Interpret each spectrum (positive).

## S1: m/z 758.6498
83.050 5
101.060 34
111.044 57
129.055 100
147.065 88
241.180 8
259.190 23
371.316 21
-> [2M+NH4]+ of C22H42O4, probably Di(2-ethylhexyl) adipate, CCCCC(CC)COC(=O)CCCCC(=O)OCC(CC)CCCC. Likely class: Fatty Acyls. This ion alone may not settle the call. (p = 0.85). Retention time: 839 s.
Annotated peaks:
  83.050 C5H7O+
  101.060 C5H9O2+
  111.044 C6H7O2+
  129.055 C6H9O3+
  147.065 C6H11O4+
  241.180 C14H25O3+ from *C(=O)CCCCC(=O)OCC(CC)CCCC
  259.190 C14H27O4+ from *OC(=O)CCCCC(=O)OCC(CC)CCCC
  371.316 C22H43O4+

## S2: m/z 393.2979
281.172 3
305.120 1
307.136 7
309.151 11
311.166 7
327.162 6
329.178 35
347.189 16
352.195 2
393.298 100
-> Ion formula C22H42NaO4+; adduct and structure open. This ion alone may not settle the call. Retention time: 907 s.

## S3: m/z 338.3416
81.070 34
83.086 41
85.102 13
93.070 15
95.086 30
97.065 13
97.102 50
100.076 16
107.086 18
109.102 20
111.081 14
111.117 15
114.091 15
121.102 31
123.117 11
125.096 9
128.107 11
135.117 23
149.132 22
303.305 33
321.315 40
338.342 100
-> Ion C22H44NO+, likely [M+H]+ of C22H43NO; structure open. Likely class: Fatty Acyls. (p = 0.97). Retention time: 870 s.
Annotated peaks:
  81.070 C6H9+
  83.086 C6H11+
  85.102 C6H13+
  93.070 C7H9+
  95.086 C7H11+
  97.065 C6H9O+
  97.102 C7H13+
  100.076 C5H10NO+
  107.086 C8H11+
  109.102 C8H13+
  111.081 C7H11O+
  111.117 C8H15+
  114.091 C6H12NO+
  121.102 C9H13+
  123.117 C9H15+
  125.096 C8H13O+
  128.107 C7H14NO+
  135.117 C10H15+
  149.132 C11H17+ (C11H27NO lost)
  303.305 C22H39+ (H2O + NH3 lost)
  321.315 C22H41O+ (NH3 lost)
  338.342 C22H44NO+ (precursor)

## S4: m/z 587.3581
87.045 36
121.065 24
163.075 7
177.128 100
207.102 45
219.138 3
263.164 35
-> Ion C34H51O8+, likely [M+H]+ of C34H50O8; structure open. Likely class: Benzene and substituted derivatives. (p = 0.97). Retention time: 917 s.
Ranked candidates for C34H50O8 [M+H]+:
  0.30 Cc1cc(CCC(=O)OCCOCCOCCOC(=O)CCc2cc(C)c(O)c(C(C)(C)C)c2)cc(C(C)(C)C)c1O
  0.70 something else
Annotated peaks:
  87.045 C4H7O2+
  121.065 C8H9O+
  163.075 C10H11O2+
  177.128 C12H17O+
  207.102 C12H15O3+
  263.164 C16H23O3+

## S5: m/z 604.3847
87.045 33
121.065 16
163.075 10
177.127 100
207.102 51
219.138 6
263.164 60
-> [M+NH4]+ of C34H50O8; best candidate, uncertain: Cc1cc(CCC(=O)OCCOCCOCCOC(=O)CCc2cc(C)c(O)c(C(C)(C)C)c2)cc(C(C)(C)C)c1O. Likely class: Benzene and substituted derivatives. (p = 0.67). Retention time: 873 s.
Ranked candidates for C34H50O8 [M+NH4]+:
  0.67 Cc1cc(CCC(=O)OCCOCCOCCOC(=O)CCc2cc(C)c(O)c(C(C)(C)C)c2)cc(C(C)(C)C)c1O
  0.33 something else
Annotated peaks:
  87.045 C4H7O2+
  121.065 C8H9O+
  163.075 C10H11O2+
  177.127 C12H17O+
  207.102 C12H15O3+
  219.138 C14H19O2+
  263.164 C16H23O3+

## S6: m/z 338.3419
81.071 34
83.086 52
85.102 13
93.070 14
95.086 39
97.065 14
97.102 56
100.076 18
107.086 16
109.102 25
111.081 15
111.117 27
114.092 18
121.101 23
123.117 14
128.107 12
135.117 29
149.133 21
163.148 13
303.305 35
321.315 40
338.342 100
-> Ion C22H44NO+, likely [M+H]+ of C22H43NO; structure open. Likely class: Fatty Acyls. (p = 0.98). Retention time: 907 s.
Annotated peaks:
  81.071 C6H9+
  83.086 C6H11+
  85.102 C6H13+
  93.070 C7H9+
  95.086 C7H11+
  97.065 C6H9O+
  97.102 C7H13+
  100.076 C5H10NO+
  107.086 C8H11+
  109.102 C8H13+
  111.081 C7H11O+
  111.117 C8H15+
  114.092 C6H12NO+
  121.101 C9H13+
  123.117 C9H15+
  128.107 C7H14NO+
  135.117 C10H15+
  149.133 C11H17+ (C11H27NO lost)
  163.148 C12H19+ (C10H25NO lost)
  303.305 C22H39+ (H2O + NH3 lost)
  321.315 C22H41O+ (NH3 lost)
  338.342 C22H44NO+ (precursor)

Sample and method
Instrument: Q Exactive
Run type: blank
Project: Siderophore Standard Mixture with mixed metal additions (Cu,Zn,Fe,Ni,Co,Mn)
